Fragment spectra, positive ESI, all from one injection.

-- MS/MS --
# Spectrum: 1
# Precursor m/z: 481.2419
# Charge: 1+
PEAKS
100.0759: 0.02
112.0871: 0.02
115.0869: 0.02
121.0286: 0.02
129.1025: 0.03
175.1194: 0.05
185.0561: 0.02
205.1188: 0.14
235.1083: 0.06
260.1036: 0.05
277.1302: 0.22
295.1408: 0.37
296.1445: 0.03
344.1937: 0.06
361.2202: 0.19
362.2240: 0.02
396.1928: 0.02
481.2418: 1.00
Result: Small ions: 129.1025 C6H13N2O+, 100.0759 C5H10NO+. Eluted at 2.6 min.

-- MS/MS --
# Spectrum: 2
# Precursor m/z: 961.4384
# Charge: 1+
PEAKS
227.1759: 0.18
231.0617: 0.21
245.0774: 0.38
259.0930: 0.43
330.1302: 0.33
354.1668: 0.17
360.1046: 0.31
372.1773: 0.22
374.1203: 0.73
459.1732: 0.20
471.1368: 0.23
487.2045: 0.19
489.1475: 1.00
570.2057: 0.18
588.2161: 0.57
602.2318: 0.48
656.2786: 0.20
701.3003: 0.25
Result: Best ion formula, uncertain: C40H65N8O19+. (p = 0.61). Eluted at 2.7 min.
Peak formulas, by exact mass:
- m/z 227.1759 C12H23N2O2+

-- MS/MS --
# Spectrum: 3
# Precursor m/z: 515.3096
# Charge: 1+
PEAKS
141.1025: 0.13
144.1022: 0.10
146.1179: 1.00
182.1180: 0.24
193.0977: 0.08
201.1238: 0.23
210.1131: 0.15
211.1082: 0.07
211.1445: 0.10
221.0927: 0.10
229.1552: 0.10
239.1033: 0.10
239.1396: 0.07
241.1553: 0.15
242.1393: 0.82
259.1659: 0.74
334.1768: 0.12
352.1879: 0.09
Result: Small ions: 146.1179 C7H16NO2+, 144.1022 C7H14NO2+, 141.1025 C7H13N2O+. Ranked ion formulas (unconfirmed): C29H43N2O6+, score 0.23. Eluted at 2.7 min.

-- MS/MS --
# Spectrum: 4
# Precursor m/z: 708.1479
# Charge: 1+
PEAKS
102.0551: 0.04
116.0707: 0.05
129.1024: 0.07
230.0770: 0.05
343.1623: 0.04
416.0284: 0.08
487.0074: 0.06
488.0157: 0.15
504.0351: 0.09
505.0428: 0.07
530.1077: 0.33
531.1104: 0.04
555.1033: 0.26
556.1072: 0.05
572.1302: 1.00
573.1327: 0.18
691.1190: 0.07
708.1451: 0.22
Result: Small ions: 129.1024 C6H13N2O+. Ranked ion formulas (unconfirmed): C24H30N5O20+, score 0.23. Eluted at 2.8 min.

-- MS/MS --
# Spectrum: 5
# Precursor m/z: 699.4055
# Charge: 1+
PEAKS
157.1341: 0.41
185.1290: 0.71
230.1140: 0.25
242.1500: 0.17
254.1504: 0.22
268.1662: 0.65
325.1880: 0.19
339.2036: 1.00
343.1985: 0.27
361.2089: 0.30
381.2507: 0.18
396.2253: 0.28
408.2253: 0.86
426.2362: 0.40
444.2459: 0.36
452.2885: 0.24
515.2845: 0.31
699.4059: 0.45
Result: Small ions: 157.1341 C8H17N2O+. Ranked ion formulas (unconfirmed): C35H59N2O12+, score 0.09. Eluted at 2.8 min.

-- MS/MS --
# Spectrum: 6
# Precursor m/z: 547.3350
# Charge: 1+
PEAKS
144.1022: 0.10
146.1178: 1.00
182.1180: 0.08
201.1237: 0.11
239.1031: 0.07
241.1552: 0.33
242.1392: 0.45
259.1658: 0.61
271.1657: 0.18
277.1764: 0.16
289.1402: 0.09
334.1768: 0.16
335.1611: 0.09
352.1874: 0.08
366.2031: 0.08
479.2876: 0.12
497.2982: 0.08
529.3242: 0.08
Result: Small ions: 146.1178 C7H16NO2+, 144.1022 C7H14NO2+. Ranked ion formulas (unconfirmed): C30H47N2O7+, score 0.30; C28H48N2NaO7+, score 0.26. Eluted at 2.8 min.

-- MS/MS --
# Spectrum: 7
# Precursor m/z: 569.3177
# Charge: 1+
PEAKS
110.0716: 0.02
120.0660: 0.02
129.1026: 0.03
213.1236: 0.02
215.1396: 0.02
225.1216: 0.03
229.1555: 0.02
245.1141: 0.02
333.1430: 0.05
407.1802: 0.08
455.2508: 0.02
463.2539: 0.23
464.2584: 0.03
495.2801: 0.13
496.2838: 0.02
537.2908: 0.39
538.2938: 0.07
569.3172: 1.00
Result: Mass differences fit CH4O to 537.2908. Small ions: 129.1026 C6H13N2O+. Ranked ion formulas (unconfirmed): C27H45N4O9+, score 0.09. Eluted at 2.9 min.

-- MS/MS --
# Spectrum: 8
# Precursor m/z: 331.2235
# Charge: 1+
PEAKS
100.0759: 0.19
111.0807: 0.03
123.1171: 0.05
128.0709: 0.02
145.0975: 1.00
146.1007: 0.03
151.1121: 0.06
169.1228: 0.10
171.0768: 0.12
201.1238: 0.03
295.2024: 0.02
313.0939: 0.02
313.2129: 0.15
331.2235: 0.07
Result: C16H31N2O5+; most likely C16H30N2O5 as [M+H]+. No structure assigned. (p = 0.74). Eluted at 2.9 min.
Peak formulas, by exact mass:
- m/z 331.2235 precursor
- m/z 313.2129 C16H29N2O4+
- m/z 171.0768 C7H11N2O3+
- m/z 169.1228 C10H17O2+
- m/z 151.1121 C10H15O+
- m/z 145.0975 C6H13N2O2+
- m/z 123.1171 C9H15+
- m/z 100.0759 C5H10NO+

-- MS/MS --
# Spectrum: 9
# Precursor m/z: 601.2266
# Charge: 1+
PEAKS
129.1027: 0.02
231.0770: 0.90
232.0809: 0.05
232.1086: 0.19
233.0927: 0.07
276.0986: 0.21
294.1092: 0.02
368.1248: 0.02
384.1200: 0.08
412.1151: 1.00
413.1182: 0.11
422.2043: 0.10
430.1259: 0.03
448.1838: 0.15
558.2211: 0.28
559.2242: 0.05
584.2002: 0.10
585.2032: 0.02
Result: Mass differences fit HNCO to 558.2211. Ranked ion formulas (unconfirmed): C32H33N4O8+, score 0.15. Eluted at 2.9 min.

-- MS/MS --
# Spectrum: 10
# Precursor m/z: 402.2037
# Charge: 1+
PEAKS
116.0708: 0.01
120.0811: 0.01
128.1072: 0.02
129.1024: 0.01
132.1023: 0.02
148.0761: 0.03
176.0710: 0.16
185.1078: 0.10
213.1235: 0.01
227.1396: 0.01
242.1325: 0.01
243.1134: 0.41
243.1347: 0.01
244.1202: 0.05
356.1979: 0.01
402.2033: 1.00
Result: Small ions: 128.1072 C7H14NO+. Ranked ion formulas (unconfirmed): C21H28N3O5+, score 0.25. Eluted at 2.9 min.

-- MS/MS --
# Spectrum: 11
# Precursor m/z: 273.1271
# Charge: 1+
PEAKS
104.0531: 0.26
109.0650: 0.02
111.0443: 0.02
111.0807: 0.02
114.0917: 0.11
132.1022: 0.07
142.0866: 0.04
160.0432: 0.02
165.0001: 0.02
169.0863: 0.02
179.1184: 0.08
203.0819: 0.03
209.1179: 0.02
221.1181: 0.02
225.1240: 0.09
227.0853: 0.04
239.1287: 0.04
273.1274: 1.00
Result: Best ion formula, uncertain: C12H21N2O3S+. (p = 0.64). Eluted at 3.0 min.
Peak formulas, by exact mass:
- m/z 273.1274 precursor
- m/z 227.0853 C10H15N2O2S+
- m/z 225.1240 C11H17N2O3+
- m/z 209.1179 C12H17O3+
- m/z 179.1184 C10H15N2O+
- m/z 169.0863 C9H13O3+
- m/z 160.0432 C6H10NO2S+
- m/z 142.0866 C7H12NO2+
- m/z 132.1022 C6H14NO2+
- m/z 114.0917 C6H12NO+
- m/z 111.0807 C7H11O+
- m/z 111.0443 C6H7O2+
- m/z 109.0650 C7H9O+
- m/z 104.0531 C4H10NS+

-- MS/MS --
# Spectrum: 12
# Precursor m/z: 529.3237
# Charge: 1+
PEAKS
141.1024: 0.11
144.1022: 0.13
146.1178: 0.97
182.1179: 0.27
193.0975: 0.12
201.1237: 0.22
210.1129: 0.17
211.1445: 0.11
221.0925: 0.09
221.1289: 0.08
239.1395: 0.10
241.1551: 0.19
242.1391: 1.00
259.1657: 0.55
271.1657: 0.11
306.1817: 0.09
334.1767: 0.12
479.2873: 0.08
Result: Small ions: 146.1178 C7H16NO2+, 144.1022 C7H14NO2+, 141.1024 C7H13N2O+. Ranked ion formulas (unconfirmed): C25H45N4O8+, score 0.18. Eluted at 3.2 min.

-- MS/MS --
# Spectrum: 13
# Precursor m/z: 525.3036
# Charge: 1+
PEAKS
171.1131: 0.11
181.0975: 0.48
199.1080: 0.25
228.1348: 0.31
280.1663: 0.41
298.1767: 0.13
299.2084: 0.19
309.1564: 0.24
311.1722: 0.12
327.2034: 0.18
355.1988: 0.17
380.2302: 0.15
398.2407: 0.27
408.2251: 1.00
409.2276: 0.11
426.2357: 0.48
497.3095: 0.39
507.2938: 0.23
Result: Mass differences fit H2O to 507.2938, CO to 497.3095. Eluted at 3.2 min.

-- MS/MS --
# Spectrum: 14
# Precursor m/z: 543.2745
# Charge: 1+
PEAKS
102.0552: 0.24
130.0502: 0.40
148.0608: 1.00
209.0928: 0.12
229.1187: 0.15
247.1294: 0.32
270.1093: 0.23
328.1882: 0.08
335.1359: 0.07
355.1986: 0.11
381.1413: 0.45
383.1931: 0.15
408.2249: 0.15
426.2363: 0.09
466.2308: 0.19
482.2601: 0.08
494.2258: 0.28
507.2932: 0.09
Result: Small ions: 130.0502 C5H8NO3+, 102.0552 C4H8NO2+. Eluted at 3.2 min.

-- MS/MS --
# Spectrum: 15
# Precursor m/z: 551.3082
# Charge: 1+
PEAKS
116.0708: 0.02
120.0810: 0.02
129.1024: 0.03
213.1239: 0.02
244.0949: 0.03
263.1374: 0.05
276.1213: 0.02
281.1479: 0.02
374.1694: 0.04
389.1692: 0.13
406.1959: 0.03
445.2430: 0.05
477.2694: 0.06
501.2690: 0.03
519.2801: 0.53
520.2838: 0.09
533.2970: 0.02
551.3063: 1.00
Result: Mass differences fit CH4O to 519.2801. Small ions: 129.1024 C6H13N2O+. Ranked ion formulas (unconfirmed): C27H43N4O8+, score 0.13. Eluted at 3.2 min.

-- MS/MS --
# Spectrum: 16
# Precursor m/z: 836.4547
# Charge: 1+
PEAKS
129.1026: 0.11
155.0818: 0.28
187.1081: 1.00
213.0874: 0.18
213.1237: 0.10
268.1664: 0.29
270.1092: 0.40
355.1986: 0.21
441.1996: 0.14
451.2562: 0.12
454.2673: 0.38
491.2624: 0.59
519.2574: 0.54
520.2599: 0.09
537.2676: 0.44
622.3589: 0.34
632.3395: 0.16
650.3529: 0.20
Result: Small ions: 129.1026 C6H13N2O+. Eluted at 3.2 min.

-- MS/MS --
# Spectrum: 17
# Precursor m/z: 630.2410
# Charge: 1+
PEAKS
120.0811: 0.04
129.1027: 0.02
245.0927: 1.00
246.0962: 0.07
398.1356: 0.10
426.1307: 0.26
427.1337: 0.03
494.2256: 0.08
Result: Ranked ion formulas (unconfirmed): C27H41N3O12P+, score 0.09. Eluted at 3.3 min.

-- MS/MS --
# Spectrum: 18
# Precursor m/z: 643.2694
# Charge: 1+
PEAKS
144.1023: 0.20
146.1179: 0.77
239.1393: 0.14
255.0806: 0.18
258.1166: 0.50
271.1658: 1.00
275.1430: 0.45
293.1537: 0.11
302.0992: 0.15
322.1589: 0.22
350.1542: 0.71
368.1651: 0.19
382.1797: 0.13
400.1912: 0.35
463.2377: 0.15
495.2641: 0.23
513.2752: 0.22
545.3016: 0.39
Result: Small ions: 146.1179 C7H16NO2+, 144.1023 C7H14NO2+. Eluted at 3.3 min.

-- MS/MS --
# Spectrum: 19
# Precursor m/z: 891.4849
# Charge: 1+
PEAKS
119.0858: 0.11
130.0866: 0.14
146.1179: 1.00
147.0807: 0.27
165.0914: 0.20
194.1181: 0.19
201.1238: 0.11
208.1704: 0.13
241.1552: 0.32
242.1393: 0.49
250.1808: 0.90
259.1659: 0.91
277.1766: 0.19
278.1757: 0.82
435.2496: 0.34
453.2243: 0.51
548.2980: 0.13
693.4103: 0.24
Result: Small ions: 146.1179 C7H16NO2+, 130.0866 C6H12NO2+, 119.0858 C9H11+. Eluted at 3.6 min.

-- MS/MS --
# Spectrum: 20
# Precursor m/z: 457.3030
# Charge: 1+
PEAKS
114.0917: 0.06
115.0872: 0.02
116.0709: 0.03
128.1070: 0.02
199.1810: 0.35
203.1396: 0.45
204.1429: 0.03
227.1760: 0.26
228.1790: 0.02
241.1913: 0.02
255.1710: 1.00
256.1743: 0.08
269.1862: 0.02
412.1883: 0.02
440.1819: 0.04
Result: Best ion formula, uncertain: C22H41N4O6+. (p = 0.60). Eluted at 3.6 min.
Peak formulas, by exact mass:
- m/z 255.1710 C13H23N2O3+
- m/z 227.1760 C12H23N2O2+
- m/z 203.1396 C9H19N2O3+
- m/z 199.1810 C11H23N2O+
- m/z 114.0917 C6H12NO+

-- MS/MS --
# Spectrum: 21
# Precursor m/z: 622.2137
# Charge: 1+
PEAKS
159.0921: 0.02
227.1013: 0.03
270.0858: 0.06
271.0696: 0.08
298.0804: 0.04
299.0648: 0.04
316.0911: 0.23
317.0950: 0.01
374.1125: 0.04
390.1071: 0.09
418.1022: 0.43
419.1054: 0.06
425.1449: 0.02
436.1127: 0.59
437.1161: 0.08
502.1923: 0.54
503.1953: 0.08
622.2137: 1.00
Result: Unassigned. Eluted at 3.7 min.

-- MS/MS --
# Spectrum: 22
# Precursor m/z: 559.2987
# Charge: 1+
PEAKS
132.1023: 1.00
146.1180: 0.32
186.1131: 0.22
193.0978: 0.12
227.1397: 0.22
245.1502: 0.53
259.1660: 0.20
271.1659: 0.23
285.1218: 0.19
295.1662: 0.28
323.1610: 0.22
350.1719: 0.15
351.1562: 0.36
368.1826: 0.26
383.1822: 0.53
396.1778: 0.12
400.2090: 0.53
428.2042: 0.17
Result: Small ions: 146.1180 C7H16NO2+, 132.1023 C6H14NO2+. Eluted at 3.7 min.

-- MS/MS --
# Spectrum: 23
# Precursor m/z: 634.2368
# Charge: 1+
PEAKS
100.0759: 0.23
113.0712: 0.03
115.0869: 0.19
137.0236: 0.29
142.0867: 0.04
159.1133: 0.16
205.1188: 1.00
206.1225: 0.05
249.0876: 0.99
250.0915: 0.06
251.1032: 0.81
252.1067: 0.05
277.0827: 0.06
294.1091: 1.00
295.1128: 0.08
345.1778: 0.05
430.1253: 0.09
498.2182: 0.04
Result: Small ions: 115.0869 C5H11N2O+, 100.0759 C5H10NO+. Eluted at 3.7 min.

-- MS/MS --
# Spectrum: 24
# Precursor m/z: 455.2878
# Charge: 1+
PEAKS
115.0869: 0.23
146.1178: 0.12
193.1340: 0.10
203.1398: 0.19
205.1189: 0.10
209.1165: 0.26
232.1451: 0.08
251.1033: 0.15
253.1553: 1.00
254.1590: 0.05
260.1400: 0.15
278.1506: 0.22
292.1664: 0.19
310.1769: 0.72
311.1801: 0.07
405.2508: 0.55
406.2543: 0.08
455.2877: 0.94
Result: Small ions: 146.1178 C7H16NO2+, 115.0869 C5H11N2O+. Eluted at 3.8 min.

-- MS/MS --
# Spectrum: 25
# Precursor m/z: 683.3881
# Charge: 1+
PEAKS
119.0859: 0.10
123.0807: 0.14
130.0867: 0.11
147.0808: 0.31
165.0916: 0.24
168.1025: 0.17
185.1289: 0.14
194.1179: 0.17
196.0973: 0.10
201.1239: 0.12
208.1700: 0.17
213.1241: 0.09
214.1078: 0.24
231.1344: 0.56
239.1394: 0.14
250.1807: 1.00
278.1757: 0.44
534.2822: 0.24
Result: Small ions: 168.1025 C9H14NO2+, 130.0867 C6H12NO2+, 123.0807 C8H11O+, 119.0859 C9H11+. Eluted at 4.0 min.

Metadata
Source: Streptomyces sp.
Instrument: Q Exactive
Study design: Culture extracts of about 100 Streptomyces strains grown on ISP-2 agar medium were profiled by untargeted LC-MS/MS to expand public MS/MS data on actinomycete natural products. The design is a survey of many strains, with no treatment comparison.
Time: 14 days
Material: culture extract
Method: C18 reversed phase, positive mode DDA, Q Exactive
Medium: ISP-2 agar
Extract: methanol
Data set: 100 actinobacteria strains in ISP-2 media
